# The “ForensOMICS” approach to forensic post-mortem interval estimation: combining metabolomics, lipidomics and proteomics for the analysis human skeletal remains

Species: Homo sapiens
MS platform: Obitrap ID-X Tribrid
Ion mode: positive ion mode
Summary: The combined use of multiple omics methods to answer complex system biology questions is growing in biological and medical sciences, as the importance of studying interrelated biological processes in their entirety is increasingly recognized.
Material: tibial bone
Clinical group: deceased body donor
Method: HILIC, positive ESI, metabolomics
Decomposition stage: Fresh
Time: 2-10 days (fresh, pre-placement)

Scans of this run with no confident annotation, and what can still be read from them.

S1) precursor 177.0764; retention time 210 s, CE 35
DOMINANT (50-100%): 177.076 [C8H9N4O+ precursor] | INTERMEDIATE (15-50%): 81.044 [C4H5N2+] 108.055 [C5H6N3+] 115.122
Annotation: Likely formula C8H8N4O ([M+H]+, ion C8H9N4O+). (p = 0.82)

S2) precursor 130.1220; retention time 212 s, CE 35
DOMINANT (50-100%): 57.070 [C4H9+] 74.096 [C4H12N+] 88.112 [C5H14N+] | MINOR (0-15%): 55.054 [C4H7+] 56.049 [C3H6N+] 60.044 [C2H6NO+] 67.054 [C5H7+] 69.070 70.065 [C4H8N+] 84.044 84.080 [C5H10N+] 86.096 [C5H12N+] 95.085 [C7H11+] 130.122 [C7H16NO+ precursor]
Annotation: Likely formula C7H15NO ([M+H]+, ion C7H16NO+). (p = 0.88) The spectrum may be mixed.

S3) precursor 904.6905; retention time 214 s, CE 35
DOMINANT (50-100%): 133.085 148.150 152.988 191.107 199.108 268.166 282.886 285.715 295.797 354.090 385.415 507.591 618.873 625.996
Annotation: Ion formula probably C46H98NO15+. A better scan would help confirm this. Some main peaks are unassigned, so the spectrum may be mixed.

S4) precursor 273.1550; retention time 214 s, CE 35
DOMINANT (50-100%): 72.080 [C4H10N+] | MINOR (0-15%): 86.096 89.070 91.108 100.075 [C5H10NO+] 122.048 128.070 132.065 176.797 185.092 [C8H13N2O3+] 199.108 208.878 228.134
Annotation: Likely formula C11H20N4O4 ([M+H]+, ion C11H21N4O4+). (p = 0.80).
Structure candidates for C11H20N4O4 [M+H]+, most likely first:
  CC(NC(=O)C(NC=O)C(C)C)C(=O)NCC(N)=O (in silico) (13%)
  none of these (87%)

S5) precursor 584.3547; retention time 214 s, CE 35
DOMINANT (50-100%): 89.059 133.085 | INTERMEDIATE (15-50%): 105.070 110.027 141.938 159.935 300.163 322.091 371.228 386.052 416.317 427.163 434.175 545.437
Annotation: Unknown.

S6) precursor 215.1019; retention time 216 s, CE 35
DOMINANT (50-100%): 61.039 98.060 [C5H8NO+] 155.106 | INTERMEDIATE (15-50%): 55.054 [C4H7+] 67.054 [C5H7+] 70.065 [C4H8N+] 71.012 [C3H3O2+] 71.049 [C4H7O+] 85.039 [C3H5N2O+] 95.085 [C7H11+] 154.122 | MINOR (0-15%): 57.033 [C3H5O+] 109.101 [C8H13+] 126.054 [C6H8NO2+]
Annotation: Composition C9H15N2O4+; not identified further. (p = 0.99) The spectrum may be mixed.

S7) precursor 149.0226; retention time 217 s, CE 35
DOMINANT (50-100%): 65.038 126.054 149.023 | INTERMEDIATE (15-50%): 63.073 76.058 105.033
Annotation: Composition C8H5O3+; not identified further.

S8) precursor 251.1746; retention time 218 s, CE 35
DOMINANT (50-100%): 149.107 [C9H13N2+] 251.174 [C14H23N2O2+ precursor] | INTERMEDIATE (15-50%): 98.984 180.062 205.169 [C13H21N2+] | MINOR (0-15%): 57.898 59.049 [C3H7O+] 120.091 150.114 160.858
Annotation: Likely formula C14H22N2O2 ([M+H]+, ion C14H23N2O2+). (p = 0.78) The spectrum may be mixed.

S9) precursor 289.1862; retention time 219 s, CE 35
DOMINANT (50-100%): 59.060 [C2H7N2+] | MINOR (0-15%): 57.070 57.920 65.078 100.027 147.041 147.869 171.137 [C10H19O2+]
Annotation: Ion formula probably C12H25N4O4+. (p = 0.54)

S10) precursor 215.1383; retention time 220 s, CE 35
DOMINANT (50-100%): 155.106 [C9H15O2+] 215.138 [C10H19N2O3+ precursor] | INTERMEDIATE (15-50%): 61.039 67.054 [C5H7+] 70.065 [C4H8N+] 71.012 [C3H3O2+] 85.039 [C3H5N2O+] 95.085 [C7H11+] 98.060 [C5H8NO+] 109.101 [C8H13+] | MINOR (0-15%): 55.054 [C4H7+] 69.069 [C5H9+] 72.080 [C4H10N+] 126.054 [C6H8NO2+]
Annotation: [M+H]+ of C10H18N2O3; best candidate, uncertain: Dethiobiotin, CC1NC(=O)NC1CCCCCC(=O)O. (p = 0.57).
Structure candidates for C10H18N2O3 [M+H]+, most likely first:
  Dethiobiotin, CC1NC(=O)NC1CCCCCC(=O)O (57%)
  none of these (43%)

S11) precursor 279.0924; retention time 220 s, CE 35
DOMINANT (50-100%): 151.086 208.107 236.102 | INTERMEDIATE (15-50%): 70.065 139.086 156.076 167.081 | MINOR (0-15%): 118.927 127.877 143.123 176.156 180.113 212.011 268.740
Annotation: No confident match or formula.

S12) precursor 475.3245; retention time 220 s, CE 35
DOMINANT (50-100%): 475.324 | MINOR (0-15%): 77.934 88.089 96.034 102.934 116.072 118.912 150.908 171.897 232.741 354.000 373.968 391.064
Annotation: Composition C24H44N4NaO4+; not identified further. This ion alone may not settle the call.

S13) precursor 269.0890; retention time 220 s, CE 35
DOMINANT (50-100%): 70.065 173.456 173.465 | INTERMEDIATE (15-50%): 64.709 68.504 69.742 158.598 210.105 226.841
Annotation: Composition C10H18KN2O4+; not identified further. This ion alone may not settle the call. Some main peaks are unassigned, so the spectrum may be mixed.

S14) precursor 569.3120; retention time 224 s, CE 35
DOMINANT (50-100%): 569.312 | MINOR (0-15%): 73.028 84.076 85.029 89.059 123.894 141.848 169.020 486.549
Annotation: Ion formula probably C24H50NaO13+. A better scan would help confirm this. The spectrum may be mixed.

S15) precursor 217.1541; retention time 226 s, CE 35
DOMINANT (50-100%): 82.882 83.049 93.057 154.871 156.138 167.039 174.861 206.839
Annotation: Composition C10H21N2O3+; not identified further. A better scan would help confirm this.

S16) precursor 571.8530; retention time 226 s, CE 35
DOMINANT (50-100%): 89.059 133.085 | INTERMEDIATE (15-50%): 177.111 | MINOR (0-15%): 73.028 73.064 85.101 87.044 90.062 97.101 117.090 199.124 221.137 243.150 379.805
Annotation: Unknown. The spectrum may be mixed.

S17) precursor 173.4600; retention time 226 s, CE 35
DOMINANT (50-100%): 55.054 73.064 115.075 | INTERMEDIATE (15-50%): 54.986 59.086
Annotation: No confident match or formula.

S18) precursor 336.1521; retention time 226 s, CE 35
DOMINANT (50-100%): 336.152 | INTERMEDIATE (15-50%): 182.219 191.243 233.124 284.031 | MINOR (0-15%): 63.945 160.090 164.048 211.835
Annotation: Composition C14H23N3NaO5+; not identified further. This ion alone may not settle the call.

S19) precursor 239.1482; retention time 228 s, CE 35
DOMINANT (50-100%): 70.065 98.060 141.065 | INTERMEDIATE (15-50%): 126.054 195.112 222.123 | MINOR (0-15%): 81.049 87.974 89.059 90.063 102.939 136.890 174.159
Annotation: No annotation.

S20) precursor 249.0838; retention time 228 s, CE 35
DOMINANT (50-100%): 249.084 [C10H14N2NaO4+ precursor] | INTERMEDIATE (15-50%): 58.036 59.049 [C3H7O+] 64.988 152.031 [C5H7NNaO3+]
Annotation: Ion formula probably C10H14N2NaO4+. (p = 0.83).
Structure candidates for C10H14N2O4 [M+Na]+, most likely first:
  PyroGlu-Pro, O=C1CCC(C(=O)N2CCCC2C(=O)O)N1 (40%)
  none of these (60%)

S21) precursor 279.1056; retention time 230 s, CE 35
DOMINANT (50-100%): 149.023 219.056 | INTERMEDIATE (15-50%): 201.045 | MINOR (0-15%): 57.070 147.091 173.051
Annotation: Not annotated. The spectrum may be mixed.

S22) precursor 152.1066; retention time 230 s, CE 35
DOMINANT (50-100%): 108.080 [C7H10N+] 152.106 [C9H14NO+ precursor] | INTERMEDIATE (15-50%): 80.049 [C5H6N+] 93.057 [C6H7N+•] | MINOR (0-15%): 110.060 [C6H8NO+]
Annotation: Likely formula C9H13NO ([M+H]+, ion C9H14NO+). (p = 0.87)

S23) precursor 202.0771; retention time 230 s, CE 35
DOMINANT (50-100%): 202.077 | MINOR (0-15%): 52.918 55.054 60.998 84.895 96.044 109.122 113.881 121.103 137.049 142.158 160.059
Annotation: Not annotated.

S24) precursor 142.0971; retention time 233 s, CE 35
DOMINANT (50-100%): 84.080 [C5H10N+] | INTERMEDIATE (15-50%): 72.080 [C4H10N+] | MINOR (0-15%): 55.054 [C4H7+] 56.049 [C3H6N+] 114.102 142.097 [C6H12N3O+ precursor]
Annotation: Likely formula C6H11N3O ([M+H]+, ion C6H12N3O+). (p = 0.88) The spectrum may be mixed.
Structure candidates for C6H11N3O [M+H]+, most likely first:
  2-amino-4-propan-2-yl-1,4-dihydroimidazol-5-one, CC(C)C1N=C(N)NC1=O (4%)
  2-amino-4-propyl-1,4-dihydroimidazol-5-one, CCCC1N=C(N)NC1=O (3%)
  4-amino-5-ethyl-5-methyl-1H-imidazol-2-one, CCC1(C)NC(=O)N=C1N (3%)
  2-amino-4-ethyl-4-methyl-1H-imidazol-5-one, CCC1(C)N=C(N)NC1=O (3%)
  none of these (87%)

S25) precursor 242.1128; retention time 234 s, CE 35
DOMINANT (50-100%): 111.091 [C6H11N2+] 139.086 [C7H11N2O+] | INTERMEDIATE (15-50%): 72.080 [C4H10N+] 84.080 [C5H10N+] 86.060 [C4H8NO+] 114.054 [C5H8NO2+] 129.102 [C6H13N2O+] | MINOR (0-15%): 54.991 70.065 [C4H8N+] 78.099 162.982 173.858 197.242
Annotation: Likely formula C10H15N3O4 ([M+H]+, ion C10H16N3O4+). Likely class: Carboxylic acids and derivatives. (p = 0.72)

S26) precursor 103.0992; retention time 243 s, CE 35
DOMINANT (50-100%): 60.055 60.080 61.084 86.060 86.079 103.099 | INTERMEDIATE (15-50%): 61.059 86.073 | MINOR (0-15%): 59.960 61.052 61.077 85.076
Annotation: No confident match or formula. The spectrum may be mixed.

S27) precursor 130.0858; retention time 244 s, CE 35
DOMINANT (50-100%): 70.065 [C4H8N+] | MINOR (0-15%): 88.112 130.086 [C6H12NO2+ precursor]
Annotation: Composition C6H12NO2+; not identified further. A better scan would help confirm this. (p = 0.98).
Structure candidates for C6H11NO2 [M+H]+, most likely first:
  Methyl D-prolinate, COC(=O)C1CCCN1 (26%)
  O=C(O)CC1CCCN1 (4%)
  none of these (70%)

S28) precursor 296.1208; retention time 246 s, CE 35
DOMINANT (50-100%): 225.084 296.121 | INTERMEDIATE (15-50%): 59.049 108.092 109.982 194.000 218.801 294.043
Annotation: Ion formula probably C17H18N3S+. A better scan would help confirm this.

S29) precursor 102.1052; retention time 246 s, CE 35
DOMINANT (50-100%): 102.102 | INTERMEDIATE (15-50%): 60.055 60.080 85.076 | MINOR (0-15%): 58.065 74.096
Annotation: Not annotated. The spectrum may be mixed.
